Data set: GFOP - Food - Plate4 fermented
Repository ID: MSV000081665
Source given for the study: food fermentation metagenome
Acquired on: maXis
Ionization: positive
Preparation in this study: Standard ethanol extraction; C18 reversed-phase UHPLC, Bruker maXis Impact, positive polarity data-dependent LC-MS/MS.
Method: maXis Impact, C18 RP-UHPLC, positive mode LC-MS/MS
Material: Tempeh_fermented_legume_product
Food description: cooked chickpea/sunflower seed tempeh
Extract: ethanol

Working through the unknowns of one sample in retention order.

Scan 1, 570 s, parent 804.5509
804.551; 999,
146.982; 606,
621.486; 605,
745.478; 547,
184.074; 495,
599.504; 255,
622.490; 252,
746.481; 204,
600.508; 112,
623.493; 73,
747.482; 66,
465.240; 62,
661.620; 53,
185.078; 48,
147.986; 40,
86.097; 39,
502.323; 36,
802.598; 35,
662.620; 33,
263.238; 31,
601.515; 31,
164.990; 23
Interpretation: A weak lead: PC 36:4, C44H80NO8P, [M+Na]+.
Annotated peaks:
804.551 C44H80NNaO8P+ precursor
745.478 C41H71NaO8P+
601.515 C37H70NaO4+
263.238 C18H31O+
146.982 C2H5NaO4P+
86.097 C5H12N+

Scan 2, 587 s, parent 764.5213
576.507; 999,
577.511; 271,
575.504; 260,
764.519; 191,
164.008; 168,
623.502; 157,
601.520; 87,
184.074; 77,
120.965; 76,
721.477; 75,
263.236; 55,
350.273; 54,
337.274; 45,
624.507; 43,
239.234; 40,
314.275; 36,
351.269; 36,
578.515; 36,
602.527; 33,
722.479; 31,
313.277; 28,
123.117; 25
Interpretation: Best ion formula, uncertain: C41H76NNaO8P+. This ion alone may not settle the call.
Annotated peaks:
764.519 C41H76NNaO8P+ precursor
721.477 C39H71NaO8P+
575.504 C37H67O4+
337.274 C21H37O3+
263.236 C18H31O+
164.008 C2H8NNaO4P+

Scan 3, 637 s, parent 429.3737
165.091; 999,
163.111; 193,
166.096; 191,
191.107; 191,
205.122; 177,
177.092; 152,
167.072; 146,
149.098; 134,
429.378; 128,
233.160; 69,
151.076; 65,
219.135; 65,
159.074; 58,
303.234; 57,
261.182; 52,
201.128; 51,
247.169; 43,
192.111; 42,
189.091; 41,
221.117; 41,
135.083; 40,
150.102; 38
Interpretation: Composition C29H49O2+; not identified further. Class: Prenol lipids. This scan alone may not settle the call.
Chance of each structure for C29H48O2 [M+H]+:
Cc1c(C)c2c(c(C)c1O)CCC(C)(C=CCC(C)CCCC(C)CCCC(C)C)O2 (23%)
other (77%)
Annotated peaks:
247.169 C16H23O2+
205.122 C13H17O2+
201.128 C14H17O+
191.107 C12H15O2+
189.091 C12H13O2+
177.092 C11H13O2+
165.091 C10H13O2+
163.111 C11H15O+
151.076 C9H11O2+

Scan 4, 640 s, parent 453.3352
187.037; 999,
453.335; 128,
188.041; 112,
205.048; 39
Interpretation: Best ion formula, uncertain: C28H46NaO3+.
Chance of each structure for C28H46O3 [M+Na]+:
Cc1c(O)cc2c(c1C=O)OC(C)(CCCC(C)CCCC(C)CCCC(C)C)CC2 (11%)
Cc1cc(O)c(C=O)c2c1OC(C)(CCCC(C)CCCC(C)CCCC(C)C)CC2 (10%)
CC(=O)c1c(O)ccc2c1OC(C)(CCCC(C)CCCC(C)CCCC(C)C)CC2 (6%)
CC(=O)c1cc2c(cc1O)OC(C)(CCCC(C)CCCC(C)CCCC(C)C)CC2 (4%)
other (69%)
Annotated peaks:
453.335 C28H46NaO3+ precursor
187.037 C9H8NaO3+

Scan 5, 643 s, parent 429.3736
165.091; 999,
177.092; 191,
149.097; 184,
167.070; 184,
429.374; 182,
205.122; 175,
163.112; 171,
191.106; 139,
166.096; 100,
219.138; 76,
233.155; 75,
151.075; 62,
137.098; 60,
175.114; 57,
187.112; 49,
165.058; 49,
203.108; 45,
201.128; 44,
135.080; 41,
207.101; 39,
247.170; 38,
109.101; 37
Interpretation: Best ion formula, uncertain: C29H49O2+.
Chance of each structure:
Cc1c(C)c2c(c(C)c1O)C=CC(C)(CCCC(C)CCCC(C)CCCC(C)C)O2 as [M+H]+ (30%)
Tocopherylquinone, CC1=C(C)C(=O)C(CCC(C)(O)CCCC(C)CCCC(C)CCCC(C)C)=C(C)C1=O as [M+H-H2O]+ (7%)
other (63%)
Annotated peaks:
429.374 C29H49O2+ precursor
219.138 C14H19O2+
205.122 C13H17O2+
201.128 C14H17O+
191.106 C12H15O2+
187.112 C13H15O+
177.092 C11H13O2+
165.091 C10H13O2+
163.112 C11H15O+
151.075 C9H11O2+
149.097 C10H13O+
135.080 C9H11O+

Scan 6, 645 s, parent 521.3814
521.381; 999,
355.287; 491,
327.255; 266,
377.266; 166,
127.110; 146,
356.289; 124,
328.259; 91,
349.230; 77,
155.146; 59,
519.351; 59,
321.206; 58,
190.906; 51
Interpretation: Composition C29H54NaO6+; not identified further. This scan alone may not settle the call.

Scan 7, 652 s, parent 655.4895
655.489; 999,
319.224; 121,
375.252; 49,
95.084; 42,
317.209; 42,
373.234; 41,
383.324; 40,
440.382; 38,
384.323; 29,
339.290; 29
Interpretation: Likely formula C39H68O6 ([M+Na]+, ion C39H68NaO6+).
Annotated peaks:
655.489 C39H68NaO6+ precursor
373.234 C21H34NaO4+
339.290 C21H39O3+
319.224 C18H32NaO3+
317.209 C18H30NaO3+

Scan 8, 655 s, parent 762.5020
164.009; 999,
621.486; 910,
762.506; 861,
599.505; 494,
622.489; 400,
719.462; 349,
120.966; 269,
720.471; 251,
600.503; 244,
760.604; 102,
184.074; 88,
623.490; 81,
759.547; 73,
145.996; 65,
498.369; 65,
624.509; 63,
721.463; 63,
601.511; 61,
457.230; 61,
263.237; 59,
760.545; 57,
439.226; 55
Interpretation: Composition C41H74NNaO8P+; not identified further. Class: Glycerophospholipids.
Annotated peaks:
762.506 C41H74NNaO8P+ precursor
720.471 C39H70NaO8P+•
719.462 C39H69NaO8P+
599.505 C39H67O4+
439.226 C23H36O6P+
263.237 C18H31O+

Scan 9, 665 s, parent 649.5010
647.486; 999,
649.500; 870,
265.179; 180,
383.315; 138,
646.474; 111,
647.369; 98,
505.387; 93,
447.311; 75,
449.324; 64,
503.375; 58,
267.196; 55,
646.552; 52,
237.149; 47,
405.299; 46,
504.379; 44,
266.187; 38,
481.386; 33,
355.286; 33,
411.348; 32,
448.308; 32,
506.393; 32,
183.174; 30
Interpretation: Tentative formulas, best first: C34H69N2O9+ (79% of fragment height). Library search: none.

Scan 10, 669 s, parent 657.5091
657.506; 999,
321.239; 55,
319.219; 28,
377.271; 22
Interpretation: Best ion formula, uncertain: C39H70NaO6+.
Annotated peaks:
657.506 C39H70NaO6+ precursor
321.239 C18H34NaO3+

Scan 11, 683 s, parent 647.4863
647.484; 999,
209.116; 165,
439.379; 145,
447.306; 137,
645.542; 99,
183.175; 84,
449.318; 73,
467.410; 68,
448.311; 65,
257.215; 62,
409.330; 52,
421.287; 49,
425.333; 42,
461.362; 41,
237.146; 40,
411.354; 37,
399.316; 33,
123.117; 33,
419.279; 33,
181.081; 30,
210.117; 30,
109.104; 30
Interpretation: Best ion formula, uncertain: C37H68NaO7+.
Annotated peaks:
647.484 C37H68NaO7+ precursor
467.410 C29H55O4+
447.306 C25H44NaO5+
439.379 C27H51O4+
237.146 C12H22NaO3+
209.116 C10H18NaO3+
183.175 C12H23O+
123.117 C9H15+

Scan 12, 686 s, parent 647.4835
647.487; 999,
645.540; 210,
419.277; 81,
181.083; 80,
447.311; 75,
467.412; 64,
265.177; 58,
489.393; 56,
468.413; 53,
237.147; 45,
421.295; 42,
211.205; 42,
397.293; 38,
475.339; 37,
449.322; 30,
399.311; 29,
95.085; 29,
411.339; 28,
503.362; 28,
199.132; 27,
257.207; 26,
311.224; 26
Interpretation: Best ion formula, uncertain: C37H68NaO7+. Class: Glycerolipids. This scan alone may not settle the call.
Annotated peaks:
647.487 C37H68NaO7+ precursor
475.339 C27H48NaO5+
467.412 C29H55O4+
449.322 C25H46NaO5+
421.295 C25H41O5+
419.277 C23H40NaO5+
399.311 C23H43O5+
397.293 C21H42NaO5+
265.177 C14H26NaO3+
237.147 C12H22NaO3+
211.205 C14H27O+
199.132 C11H19O3+
181.083 C8H14NaO3+
95.085 C7H11+

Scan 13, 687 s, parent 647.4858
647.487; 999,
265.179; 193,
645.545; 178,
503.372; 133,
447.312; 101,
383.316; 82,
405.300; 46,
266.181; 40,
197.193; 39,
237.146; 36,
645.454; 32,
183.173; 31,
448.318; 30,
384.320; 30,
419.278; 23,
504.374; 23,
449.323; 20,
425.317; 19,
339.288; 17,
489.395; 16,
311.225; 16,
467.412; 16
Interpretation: Best ion formula, uncertain: C37H68NaO7+.
Annotated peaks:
647.487 C37H68NaO7+ precursor
503.372 C29H52NaO5+
489.395 C31H53O4+
449.323 C25H46NaO5+
419.278 C23H40NaO5+
405.300 C25H41O4+
383.316 C23H43O4+
265.179 C16H25O3+
237.146 C12H22NaO3+

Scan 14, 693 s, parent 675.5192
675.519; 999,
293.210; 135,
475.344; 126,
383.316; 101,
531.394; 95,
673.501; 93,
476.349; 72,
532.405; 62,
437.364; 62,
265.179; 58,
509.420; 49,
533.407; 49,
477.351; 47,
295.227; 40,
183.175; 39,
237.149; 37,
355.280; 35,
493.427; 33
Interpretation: Best ion formula, uncertain: C39H72NaO7+.
Annotated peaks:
675.519 C39H72NaO7+ precursor
493.427 C31H57O4+
437.364 C27H49O4+
383.316 C23H43O4+
295.227 C18H31O3+
293.210 C16H30NaO3+
265.179 C14H26NaO3+
237.149 C14H21O3+
183.175 C12H23O+

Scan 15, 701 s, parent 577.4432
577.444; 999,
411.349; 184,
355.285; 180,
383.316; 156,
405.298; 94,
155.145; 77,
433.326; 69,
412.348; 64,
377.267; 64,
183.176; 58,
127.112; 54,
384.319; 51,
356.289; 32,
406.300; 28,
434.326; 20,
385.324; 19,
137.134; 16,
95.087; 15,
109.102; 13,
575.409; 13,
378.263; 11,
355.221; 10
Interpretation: Best ion formula, uncertain: C33H62NaO6+.
Annotated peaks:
577.444 C33H62NaO6+ precursor
411.349 C25H47O4+
405.298 C23H42NaO4+
383.316 C23H43O4+
377.267 C21H38NaO4+
355.285 C21H39O4+
127.112 C8H15O+
109.102 C8H13+

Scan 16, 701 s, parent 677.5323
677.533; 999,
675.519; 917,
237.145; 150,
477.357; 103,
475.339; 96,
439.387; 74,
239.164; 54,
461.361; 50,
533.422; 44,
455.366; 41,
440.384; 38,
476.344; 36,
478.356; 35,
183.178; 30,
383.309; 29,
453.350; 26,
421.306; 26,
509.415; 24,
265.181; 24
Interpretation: Best ion formula, uncertain: C39H74NaO7+.

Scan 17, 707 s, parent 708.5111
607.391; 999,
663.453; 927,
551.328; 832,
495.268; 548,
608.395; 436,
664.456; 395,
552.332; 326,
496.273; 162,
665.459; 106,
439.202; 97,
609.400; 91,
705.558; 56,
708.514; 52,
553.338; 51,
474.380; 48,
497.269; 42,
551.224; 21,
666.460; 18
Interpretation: Losses from the precursor: C2H7N to 663.453. Tentative formulas, best first: C46H66N3O3+ (66% of fragment height). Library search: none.

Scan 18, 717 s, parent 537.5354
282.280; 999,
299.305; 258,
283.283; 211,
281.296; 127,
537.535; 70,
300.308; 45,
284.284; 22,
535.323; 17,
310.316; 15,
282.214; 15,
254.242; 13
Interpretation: [M+H]+ of C34H68N2O2; a weak lead is N-[2-(hexadecanoylamino)ethyl]hexadecanamide, CCCCCCCCCCCCCCCC(=O)NCCNC(=O)CCCCCCCCCCCCCCC or something close to it. Class: Fatty Acyls.
Chance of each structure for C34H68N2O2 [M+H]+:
N-[2-(hexadecanoylamino)ethyl]hexadecanamide, CCCCCCCCCCCCCCCC(=O)NCCNC(=O)CCCCCCCCCCCCCCC (68%)
other (32%)
Annotated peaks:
537.535 C34H69N2O2+ precursor
299.305 C18H39N2O+
282.280 C18H36NO+
281.296 C18H37N2+

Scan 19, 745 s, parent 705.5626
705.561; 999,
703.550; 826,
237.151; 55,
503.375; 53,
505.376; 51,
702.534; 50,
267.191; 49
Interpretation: Tentative formulas, best first: C38H77N2O9+ (78% of fragment height). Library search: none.

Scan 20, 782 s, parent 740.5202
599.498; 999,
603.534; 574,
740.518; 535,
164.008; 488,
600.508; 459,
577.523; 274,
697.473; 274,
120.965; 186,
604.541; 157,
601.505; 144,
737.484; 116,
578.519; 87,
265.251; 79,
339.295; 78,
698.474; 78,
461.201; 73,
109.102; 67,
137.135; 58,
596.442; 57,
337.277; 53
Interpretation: Composition C39H76NNaO8P+; not identified further. This ion alone may not settle the call.

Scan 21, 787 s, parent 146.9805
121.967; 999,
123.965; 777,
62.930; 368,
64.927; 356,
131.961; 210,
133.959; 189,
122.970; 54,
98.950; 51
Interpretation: Likely inorganic or metal-containing ion.
